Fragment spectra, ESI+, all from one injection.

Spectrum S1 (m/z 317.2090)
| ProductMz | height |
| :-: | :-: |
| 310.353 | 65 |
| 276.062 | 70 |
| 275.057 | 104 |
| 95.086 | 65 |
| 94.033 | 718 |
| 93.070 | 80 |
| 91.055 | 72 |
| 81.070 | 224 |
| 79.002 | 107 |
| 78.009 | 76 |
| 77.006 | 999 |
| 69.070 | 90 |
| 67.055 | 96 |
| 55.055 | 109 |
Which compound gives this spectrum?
Composition C20H29O3+; not identified further. A better scan would help confirm this. Some main peaks are unassigned, so the spectrum may be mixed. RT = 281 s

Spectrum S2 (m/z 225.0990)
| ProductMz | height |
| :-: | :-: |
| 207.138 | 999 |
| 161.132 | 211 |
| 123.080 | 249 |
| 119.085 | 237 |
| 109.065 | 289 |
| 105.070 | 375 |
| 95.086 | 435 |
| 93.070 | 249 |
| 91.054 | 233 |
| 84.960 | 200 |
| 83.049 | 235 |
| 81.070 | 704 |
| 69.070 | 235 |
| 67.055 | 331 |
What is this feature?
By mass alone: 105.070 C8H9+, 95.086 C7H11+, 93.070 C7H9+, 91.054 C7H7+, 81.070 C6H9+, 69.070 C5H9+, 67.055 C5H7+. Commonly read as 91.054 (benzyl or tropylium), though other structures fit. RT = 282 s

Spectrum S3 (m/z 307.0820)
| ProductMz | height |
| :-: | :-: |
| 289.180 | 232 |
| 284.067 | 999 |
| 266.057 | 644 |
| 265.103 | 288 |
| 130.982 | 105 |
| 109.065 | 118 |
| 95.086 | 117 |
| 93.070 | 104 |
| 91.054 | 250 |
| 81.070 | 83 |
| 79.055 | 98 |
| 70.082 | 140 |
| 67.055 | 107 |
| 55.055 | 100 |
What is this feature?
Ion formula probably C16H11N4O3+. The call may need more than this one scan. RT = 283 s

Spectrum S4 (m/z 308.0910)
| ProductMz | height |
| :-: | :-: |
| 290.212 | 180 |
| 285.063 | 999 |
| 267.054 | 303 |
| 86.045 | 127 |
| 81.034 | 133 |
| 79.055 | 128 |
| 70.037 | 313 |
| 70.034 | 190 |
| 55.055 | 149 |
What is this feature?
By mass alone: 79.055 C6H7+, 55.055 C4H7+. RT = 283 s

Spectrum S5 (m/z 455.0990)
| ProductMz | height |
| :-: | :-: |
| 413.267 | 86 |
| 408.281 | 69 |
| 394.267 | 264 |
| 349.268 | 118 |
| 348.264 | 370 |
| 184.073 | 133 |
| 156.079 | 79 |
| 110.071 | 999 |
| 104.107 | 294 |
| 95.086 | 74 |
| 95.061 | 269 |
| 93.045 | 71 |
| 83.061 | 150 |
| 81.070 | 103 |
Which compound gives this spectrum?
By mass alone: 104.107 C5H14NO+, 95.086 C7H11+, 95.061 C5H7N2+, 83.061 C4H7N2+, 81.070 C6H9+. Commonly read as 104.107 (choline), though other structures fit. RT = 284 s

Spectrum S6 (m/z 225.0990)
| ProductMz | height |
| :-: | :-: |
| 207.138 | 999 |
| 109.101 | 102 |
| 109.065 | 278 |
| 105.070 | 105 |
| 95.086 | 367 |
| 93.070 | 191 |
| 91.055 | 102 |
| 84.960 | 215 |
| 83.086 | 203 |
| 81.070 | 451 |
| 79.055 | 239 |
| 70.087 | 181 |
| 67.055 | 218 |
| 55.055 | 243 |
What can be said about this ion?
By mass alone: 105.070 C8H9+, 95.086 C7H11+, 93.070 C7H9+, 83.086 C6H11+, 81.070 C6H9+, 79.055 C6H7+, 67.055 C5H7+, 55.055 C4H7+. RT = 284 s

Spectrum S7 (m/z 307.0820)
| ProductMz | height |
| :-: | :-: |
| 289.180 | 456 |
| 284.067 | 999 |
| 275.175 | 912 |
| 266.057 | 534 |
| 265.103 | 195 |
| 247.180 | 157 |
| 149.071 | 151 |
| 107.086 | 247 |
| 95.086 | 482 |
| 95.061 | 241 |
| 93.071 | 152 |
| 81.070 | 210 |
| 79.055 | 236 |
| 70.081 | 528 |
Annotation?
By mass alone: 95.086 C7H11+, 95.061 C5H7N2+, 93.071 C7H9+, 81.070 C6H9+, 79.055 C6H7+. RT = 284 s

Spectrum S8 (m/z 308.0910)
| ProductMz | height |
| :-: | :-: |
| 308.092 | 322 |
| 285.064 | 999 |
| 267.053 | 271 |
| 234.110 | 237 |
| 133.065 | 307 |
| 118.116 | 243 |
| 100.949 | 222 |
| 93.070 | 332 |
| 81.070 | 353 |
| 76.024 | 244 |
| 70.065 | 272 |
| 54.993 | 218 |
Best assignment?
By mass alone: 93.070 C7H9+, 81.070 C6H9+, 70.065 C4H8N+. Commonly read as 70.065 (proline immonium), though other structures fit. RT = 284 s

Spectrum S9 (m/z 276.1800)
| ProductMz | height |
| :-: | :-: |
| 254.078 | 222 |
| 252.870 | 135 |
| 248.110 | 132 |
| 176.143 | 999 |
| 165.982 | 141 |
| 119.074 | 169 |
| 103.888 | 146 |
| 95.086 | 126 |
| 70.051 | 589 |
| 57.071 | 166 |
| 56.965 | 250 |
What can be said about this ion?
Ion formula probably C13H26NO5+. A better scan would help confirm this. RT = 284 s

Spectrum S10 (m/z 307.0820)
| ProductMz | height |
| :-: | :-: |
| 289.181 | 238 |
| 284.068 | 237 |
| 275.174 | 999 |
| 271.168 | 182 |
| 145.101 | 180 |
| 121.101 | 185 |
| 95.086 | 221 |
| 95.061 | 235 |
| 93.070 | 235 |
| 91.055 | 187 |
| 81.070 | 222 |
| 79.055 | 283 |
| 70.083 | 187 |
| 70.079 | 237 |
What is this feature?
Ion formula probably C16H11N4O3+. The call may need more than this one scan. RT = 285 s

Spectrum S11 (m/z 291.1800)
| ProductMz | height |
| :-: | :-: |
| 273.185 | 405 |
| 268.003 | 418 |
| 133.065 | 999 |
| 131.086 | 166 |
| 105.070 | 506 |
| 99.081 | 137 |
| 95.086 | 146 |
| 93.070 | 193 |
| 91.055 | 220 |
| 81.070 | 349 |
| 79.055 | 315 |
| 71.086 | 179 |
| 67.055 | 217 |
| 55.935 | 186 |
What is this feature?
Likely formula C14H26O6 ([M+H]+, ion C14H27O6+). A better scan would help confirm this. RT = 286 s.
Structure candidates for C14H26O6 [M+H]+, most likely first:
- 6-[2-(2-butoxyethoxy)ethoxy]-6-oxohexanoic acid, CCCCOCCOCCOC(=O)CCCCC(=O)O: 33%
- something else: 67%

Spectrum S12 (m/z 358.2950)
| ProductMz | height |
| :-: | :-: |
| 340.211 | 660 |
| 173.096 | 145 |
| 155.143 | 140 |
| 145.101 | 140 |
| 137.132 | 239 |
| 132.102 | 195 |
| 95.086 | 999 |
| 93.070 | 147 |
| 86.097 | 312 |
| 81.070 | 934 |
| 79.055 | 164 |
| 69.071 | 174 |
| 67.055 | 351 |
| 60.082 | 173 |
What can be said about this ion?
Composition C20H40NO4+; not identified further. A better scan would help confirm this. RT = 287 s

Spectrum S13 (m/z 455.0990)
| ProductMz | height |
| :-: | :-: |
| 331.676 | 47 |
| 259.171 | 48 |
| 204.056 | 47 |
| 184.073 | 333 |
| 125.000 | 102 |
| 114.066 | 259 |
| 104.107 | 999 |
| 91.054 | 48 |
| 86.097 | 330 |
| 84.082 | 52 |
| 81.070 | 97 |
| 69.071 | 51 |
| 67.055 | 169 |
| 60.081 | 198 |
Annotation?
By mass alone: 104.107 C5H14NO+, 86.097 C5H12N+, 84.082 C5H10N+, 81.070 C6H9+, 69.071 C5H9+, 67.055 C5H7+, 60.081 C3H10N+. Commonly read as 104.107 (choline), though other structures fit. Tentative formulas, best first: C17H20N4O9P+, score 0.10. RT = 288 s

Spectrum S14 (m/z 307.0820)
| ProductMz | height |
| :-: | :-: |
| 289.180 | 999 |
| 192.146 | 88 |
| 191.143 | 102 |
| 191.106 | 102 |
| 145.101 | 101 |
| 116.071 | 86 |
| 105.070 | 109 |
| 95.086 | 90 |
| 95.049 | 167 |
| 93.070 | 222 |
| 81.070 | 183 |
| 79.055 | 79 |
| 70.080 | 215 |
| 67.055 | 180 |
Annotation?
Ion formula probably C15H15O7+. The call may need more than this one scan. RT = 288 s

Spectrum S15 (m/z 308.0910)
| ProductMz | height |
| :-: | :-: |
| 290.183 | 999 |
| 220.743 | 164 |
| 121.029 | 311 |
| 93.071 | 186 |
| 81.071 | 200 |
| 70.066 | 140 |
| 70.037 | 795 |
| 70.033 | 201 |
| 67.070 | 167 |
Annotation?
By mass alone: 93.071 C7H9+, 81.071 C6H9+, 70.066 C4H8N+. RT = 288 s

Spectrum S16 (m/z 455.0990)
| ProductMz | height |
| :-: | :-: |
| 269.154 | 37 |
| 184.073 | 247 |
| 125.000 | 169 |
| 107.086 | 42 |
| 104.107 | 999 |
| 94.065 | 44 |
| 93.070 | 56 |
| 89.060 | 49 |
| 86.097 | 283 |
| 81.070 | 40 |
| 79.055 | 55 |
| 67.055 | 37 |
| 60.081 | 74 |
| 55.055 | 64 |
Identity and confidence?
By mass alone: 104.107 C5H14NO+, 93.070 C7H9+, 86.097 C5H12N+, 79.055 C6H7+, 60.081 C3H10N+, 55.055 C4H7+. Commonly read as 104.107 (choline), though other structures fit. RT = 289 s

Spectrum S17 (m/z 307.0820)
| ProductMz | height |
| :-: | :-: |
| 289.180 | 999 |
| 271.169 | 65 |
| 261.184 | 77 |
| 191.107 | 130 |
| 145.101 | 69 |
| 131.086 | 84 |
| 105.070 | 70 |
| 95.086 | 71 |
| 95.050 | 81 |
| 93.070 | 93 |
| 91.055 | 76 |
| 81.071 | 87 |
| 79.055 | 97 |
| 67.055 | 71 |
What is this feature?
By mass alone: 131.086 C10H11+, 105.070 C8H9+, 95.086 C7H11+, 93.070 C7H9+, 91.055 C7H7+, 81.071 C6H9+, 79.055 C6H7+, 67.055 C5H7+. RT = 289 s

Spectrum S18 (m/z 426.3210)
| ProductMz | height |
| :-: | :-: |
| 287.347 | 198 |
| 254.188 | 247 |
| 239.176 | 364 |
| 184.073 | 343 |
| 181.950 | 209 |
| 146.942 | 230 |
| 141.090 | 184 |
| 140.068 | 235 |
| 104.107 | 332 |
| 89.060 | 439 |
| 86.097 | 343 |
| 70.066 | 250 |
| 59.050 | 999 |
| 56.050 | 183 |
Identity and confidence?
By mass alone: 104.107 C5H14NO+, 89.060 C4H9O2+, 86.097 C5H12N+, 70.066 C4H8N+, 59.050 C3H7O+, 56.050 C3H6N+. Commonly read as 104.107 (choline), 89.060 (polyethylene glycol unit), 70.066 (proline immonium), though other structures fit. RT = 290 s

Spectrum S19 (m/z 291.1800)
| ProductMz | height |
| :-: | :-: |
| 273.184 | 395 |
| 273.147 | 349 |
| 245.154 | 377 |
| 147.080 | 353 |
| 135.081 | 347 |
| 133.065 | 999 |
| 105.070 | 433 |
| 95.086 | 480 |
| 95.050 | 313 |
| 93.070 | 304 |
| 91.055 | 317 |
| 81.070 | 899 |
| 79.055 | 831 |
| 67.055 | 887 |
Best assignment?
Ion formula probably C14H27O6+. RT = 290 s

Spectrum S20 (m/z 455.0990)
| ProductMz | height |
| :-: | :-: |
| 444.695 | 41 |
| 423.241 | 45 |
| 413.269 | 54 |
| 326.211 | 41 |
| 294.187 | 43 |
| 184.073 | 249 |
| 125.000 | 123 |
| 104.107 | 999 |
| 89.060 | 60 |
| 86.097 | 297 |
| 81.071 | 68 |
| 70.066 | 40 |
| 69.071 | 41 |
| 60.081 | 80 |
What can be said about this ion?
By mass alone: 104.107 C5H14NO+, 89.060 C4H9O2+, 86.097 C5H12N+, 81.071 C6H9+, 60.081 C3H10N+. Commonly read as 104.107 (choline), though other structures fit. RT = 291 s

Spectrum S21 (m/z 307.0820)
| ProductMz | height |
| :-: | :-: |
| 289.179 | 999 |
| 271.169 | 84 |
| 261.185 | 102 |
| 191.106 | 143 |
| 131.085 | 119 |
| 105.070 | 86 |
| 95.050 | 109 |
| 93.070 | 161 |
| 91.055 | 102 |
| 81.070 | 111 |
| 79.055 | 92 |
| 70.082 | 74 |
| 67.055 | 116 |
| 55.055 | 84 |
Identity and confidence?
Ion formula probably C15H15O7+. The call may need more than this one scan. RT = 291 s

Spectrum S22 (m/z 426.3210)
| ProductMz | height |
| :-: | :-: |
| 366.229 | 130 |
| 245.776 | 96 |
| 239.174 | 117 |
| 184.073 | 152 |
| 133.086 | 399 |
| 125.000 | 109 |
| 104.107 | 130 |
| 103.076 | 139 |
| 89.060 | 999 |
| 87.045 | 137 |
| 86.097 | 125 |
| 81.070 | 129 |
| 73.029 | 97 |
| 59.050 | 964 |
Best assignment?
Ion formula probably C24H44NO5+. RT = 291 s

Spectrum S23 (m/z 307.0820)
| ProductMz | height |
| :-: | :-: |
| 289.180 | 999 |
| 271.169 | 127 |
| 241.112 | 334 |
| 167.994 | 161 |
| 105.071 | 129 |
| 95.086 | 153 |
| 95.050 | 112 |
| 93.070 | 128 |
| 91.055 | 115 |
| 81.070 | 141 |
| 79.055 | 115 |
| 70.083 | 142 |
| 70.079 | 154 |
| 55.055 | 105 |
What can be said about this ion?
Ion formula probably C16H11N4O3+. The call may need more than this one scan. RT = 292 s

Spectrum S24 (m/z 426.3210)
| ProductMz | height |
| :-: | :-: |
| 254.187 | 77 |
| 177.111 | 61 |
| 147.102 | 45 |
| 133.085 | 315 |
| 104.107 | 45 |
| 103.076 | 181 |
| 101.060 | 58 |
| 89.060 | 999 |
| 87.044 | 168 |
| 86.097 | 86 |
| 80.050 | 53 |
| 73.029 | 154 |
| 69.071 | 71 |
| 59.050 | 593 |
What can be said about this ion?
Ion formula probably C24H44NO5+. RT = 293 s

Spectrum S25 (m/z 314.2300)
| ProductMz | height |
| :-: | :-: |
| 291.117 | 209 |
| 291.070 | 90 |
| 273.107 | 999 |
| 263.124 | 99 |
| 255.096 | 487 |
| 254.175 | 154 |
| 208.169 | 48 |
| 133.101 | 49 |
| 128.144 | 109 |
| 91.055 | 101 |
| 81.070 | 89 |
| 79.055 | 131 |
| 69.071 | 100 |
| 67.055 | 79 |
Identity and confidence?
Ion formula probably C17H32NO4+. A better scan would help confirm this. Some main peaks are unassigned, so the spectrum may be mixed. RT = 293 s

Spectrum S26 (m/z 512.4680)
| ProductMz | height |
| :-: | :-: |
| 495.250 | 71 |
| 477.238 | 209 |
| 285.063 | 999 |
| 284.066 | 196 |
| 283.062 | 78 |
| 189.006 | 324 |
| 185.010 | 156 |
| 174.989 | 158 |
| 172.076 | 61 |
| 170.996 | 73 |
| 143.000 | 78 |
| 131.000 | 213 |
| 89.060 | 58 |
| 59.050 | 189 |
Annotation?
By mass alone: 89.060 C4H9O2+, 59.050 C3H7O+. RT = 293 s

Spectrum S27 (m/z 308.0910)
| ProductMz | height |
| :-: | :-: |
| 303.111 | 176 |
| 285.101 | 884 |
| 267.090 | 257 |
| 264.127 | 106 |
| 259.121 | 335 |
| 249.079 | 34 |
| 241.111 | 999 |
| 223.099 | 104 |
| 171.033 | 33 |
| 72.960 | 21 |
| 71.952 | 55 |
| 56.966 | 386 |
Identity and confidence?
Reads as metal adduct ion. RT = 294 s

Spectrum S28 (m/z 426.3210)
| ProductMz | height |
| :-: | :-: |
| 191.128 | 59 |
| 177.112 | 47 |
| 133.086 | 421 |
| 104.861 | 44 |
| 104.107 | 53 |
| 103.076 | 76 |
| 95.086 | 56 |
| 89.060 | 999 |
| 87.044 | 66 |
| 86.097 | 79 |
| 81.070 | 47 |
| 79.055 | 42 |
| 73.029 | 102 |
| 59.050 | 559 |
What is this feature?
Ion formula probably C24H44NO5+. RT = 294 s

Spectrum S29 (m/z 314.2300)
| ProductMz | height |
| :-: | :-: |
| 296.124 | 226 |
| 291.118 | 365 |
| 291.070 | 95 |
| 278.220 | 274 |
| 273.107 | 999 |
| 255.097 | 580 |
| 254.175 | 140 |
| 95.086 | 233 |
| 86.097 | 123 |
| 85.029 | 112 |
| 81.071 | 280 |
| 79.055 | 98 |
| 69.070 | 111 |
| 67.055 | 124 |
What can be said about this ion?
Ion formula probably C17H32NO4+. A better scan would help confirm this. Some main peaks are unassigned, so the spectrum may be mixed. RT = 295 s

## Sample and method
Source: Papio
Instrument: Q Exactive
Preparation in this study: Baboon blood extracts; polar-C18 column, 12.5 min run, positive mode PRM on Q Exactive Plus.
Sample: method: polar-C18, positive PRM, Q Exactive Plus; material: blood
Study: Massive UTEP BB Pos PRM 04192019
